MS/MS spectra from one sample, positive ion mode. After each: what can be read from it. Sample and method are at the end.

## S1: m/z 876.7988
577.580  999;
603.584  607;
579.572  232 "C38H75O3+";
575.610  174 "C40H79O+";
859.820  118;
551.561  59;
605.590  33
Annotation: The ion is C55H106NO6+. Likely class: Glycerolipids. This scan alone may not settle the call. Estimated probability 0.98. Retention 28.4 min.

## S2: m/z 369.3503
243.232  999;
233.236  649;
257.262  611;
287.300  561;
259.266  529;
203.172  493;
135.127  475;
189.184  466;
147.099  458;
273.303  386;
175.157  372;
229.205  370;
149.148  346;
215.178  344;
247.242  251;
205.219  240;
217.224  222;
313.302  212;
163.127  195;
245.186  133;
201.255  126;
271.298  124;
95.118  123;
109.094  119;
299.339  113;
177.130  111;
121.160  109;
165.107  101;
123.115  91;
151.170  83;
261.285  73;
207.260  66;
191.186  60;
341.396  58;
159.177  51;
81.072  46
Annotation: Tentative composition C27H45+. This scan alone may not settle the call. Some main peaks are unassigned, so the spectrum may be mixed. Retention 28.4 min.

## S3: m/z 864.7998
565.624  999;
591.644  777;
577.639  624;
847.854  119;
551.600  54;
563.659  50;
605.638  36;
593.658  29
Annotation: Tentative composition C54H106NO6+. This scan alone may not settle the call. Retention 28.4 min.

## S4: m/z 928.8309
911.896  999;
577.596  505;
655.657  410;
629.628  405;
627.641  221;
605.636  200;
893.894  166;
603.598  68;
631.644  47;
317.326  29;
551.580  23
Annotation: Tentative composition C59H110NO6+. This scan alone may not settle the call. Retention 28.5 min.

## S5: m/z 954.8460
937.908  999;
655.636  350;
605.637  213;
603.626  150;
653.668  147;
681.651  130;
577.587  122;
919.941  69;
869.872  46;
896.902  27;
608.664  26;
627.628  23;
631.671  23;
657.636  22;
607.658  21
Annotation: Tentative composition C61H112NO6+. This scan alone may not settle the call. Retention 28.5 min.

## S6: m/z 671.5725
303.229  999 "C18H32NaO2+";
671.573  819 "C45H76NaO2+ (precursor)";
369.351  145 "C27H45+";
304.232  135;
147.117  52 "C11H15+";
161.132  48 "C12H17+";
370.354  35;
175.148  29;
135.117  28;
149.132  26;
109.101  22;
243.210  20
Annotation: Tentatively the lipid CE 18:2 (C45H76O2, [M+Na]+). Estimated probability 0.58. Retention 28.5 min.

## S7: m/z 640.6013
283.263  999 "C18H35O2+";
255.231  152 "C16H31O2+";
311.293  129 "C20H39O2+";
537.766  70;
298.954  66;
529.909  61;
186.219  60;
203.842  58;
179.106  55 "C11H15O2+";
144.994  51;
560.936  49
Annotation: Tentative composition C43H78NO2+. Estimated probability 0.72. Retention 28.6 min.

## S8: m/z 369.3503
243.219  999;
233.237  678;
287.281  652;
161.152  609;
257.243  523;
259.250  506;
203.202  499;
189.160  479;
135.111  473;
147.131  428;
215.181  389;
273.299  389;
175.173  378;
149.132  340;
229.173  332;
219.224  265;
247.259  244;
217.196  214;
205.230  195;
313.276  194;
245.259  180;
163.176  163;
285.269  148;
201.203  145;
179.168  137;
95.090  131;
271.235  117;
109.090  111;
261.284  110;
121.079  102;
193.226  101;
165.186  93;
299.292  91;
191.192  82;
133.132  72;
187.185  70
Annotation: The ion is C27H45+. This scan alone may not settle the call. Some main peaks are unassigned, so the spectrum may be mixed. Retention 28.6 min.

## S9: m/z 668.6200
283.263  999 "C18H35O2+";
311.294  955 "C20H39O2+";
668.617  657 "C41H82NO5+ (precursor)";
444.074  61;
269.229  58;
291.895  56;
596.807  56;
288.202  55;
103.994  55;
177.131  54;
568.208  54;
558.547  53 "C34H72NO4+";
197.883  53;
509.059  52;
367.815  50;
215.076  46;
204.190  44;
103.914  43
Annotation: Tentative composition C41H82NO5+. This scan alone may not settle the call. Estimated probability 0.69. Retention 28.6 min.

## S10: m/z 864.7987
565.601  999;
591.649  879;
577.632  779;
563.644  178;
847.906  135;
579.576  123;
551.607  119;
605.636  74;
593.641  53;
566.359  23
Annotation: The ion is C54H106NO6+. This scan alone may not settle the call. Retention 28.6 min.

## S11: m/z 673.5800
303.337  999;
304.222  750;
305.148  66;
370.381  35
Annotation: Tentative composition C45H76NaO2+. What was isolated is the M+2 isotope of that ion. Retention 28.6 min.

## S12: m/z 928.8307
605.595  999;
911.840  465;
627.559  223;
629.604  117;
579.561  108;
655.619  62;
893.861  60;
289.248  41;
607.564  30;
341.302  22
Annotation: Tentative composition C59H110NO6+. Retention 28.6 min.

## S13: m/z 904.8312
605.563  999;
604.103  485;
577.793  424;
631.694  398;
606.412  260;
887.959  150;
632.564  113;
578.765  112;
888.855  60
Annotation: Tentative composition C57H110NO6+. Retention 28.7 min.

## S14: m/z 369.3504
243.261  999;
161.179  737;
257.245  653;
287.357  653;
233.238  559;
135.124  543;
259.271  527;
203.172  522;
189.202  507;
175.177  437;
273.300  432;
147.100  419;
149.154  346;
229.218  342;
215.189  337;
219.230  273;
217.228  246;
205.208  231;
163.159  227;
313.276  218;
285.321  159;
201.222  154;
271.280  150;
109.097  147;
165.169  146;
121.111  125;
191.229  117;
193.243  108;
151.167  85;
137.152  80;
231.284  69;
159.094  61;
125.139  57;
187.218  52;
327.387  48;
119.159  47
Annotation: The ion is C27H45+. This scan alone may not settle the call. Some main peaks are unassigned, so the spectrum may be mixed. Retention 28.8 min.

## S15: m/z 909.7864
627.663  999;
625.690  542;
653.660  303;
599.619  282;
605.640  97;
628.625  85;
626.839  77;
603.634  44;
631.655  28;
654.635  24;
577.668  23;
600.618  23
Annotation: The ion is C57H106NaO6+. This scan alone may not settle the call. Retention 28.8 min.

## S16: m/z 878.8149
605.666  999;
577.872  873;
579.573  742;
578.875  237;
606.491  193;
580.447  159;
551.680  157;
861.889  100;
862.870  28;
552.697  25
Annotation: Tentative composition C55H108NO6+. Retention 28.8 min.

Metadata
Organism: Homo sapiens
Instrument: LTQ Velos ETD
Method: LC-MS/MS lipidomics positive mode
Clinical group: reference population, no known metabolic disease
Material: blood plasma
Data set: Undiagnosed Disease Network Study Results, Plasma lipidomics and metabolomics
